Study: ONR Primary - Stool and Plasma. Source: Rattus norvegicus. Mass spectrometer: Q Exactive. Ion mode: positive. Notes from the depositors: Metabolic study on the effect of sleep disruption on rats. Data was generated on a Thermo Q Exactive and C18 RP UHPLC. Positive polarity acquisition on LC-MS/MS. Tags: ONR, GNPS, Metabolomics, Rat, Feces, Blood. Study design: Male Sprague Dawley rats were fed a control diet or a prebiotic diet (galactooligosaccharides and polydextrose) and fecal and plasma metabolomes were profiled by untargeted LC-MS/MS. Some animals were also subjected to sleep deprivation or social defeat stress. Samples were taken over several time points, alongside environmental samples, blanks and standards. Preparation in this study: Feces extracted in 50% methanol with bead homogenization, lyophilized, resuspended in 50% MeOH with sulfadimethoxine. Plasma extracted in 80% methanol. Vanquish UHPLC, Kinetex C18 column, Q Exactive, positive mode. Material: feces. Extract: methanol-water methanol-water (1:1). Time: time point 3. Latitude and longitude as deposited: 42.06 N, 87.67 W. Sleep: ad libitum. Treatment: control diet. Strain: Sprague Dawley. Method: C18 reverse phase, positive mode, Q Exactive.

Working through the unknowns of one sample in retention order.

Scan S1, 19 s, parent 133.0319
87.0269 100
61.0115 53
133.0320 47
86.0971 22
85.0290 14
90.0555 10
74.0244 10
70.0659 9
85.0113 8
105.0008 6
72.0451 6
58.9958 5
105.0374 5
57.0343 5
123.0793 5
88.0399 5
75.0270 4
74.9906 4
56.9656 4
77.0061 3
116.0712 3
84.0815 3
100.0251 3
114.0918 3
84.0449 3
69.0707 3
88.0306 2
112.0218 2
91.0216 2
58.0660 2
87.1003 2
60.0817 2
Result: Precursor loses CH2O2 to 87.0269, CH4S to 85.0290. Small ions: 85.0290 C4H5O2+, 72.0451 C3H6NO+. Formula: undetermined. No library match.

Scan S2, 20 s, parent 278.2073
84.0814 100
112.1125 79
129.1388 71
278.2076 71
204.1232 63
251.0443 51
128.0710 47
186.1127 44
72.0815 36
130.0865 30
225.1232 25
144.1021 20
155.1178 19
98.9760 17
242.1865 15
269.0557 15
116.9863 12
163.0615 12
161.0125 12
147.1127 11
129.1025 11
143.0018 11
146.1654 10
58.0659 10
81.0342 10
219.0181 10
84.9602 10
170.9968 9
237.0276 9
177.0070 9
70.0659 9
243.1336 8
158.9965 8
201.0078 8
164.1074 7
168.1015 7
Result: Precursor loses 2 H2O to 242.1865, C5H8O4 to 146.1654. Peaks explained: 204.1232 C9H18NO4+, 129.1388 C7H17N2+, 112.1125 C7H14N+, 84.0814 C5H10N+. Tentative composition C12H28N3O4+. (p = 0.70).
Possible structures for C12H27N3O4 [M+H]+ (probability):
  NCCCNCCCCNCC(=O)C(O)C(O)CO (in silico): 0.07
  NCCCNCCCCNC(=O)CC(O)C(O)CO (in silico): 0.04
  something else: 0.89

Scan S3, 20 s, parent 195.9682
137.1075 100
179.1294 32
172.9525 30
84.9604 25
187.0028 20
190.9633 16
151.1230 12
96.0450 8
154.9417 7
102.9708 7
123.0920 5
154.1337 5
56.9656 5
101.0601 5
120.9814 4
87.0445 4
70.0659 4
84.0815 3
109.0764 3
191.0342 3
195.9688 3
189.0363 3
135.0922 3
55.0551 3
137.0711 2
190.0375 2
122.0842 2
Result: Formula: undetermined. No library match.
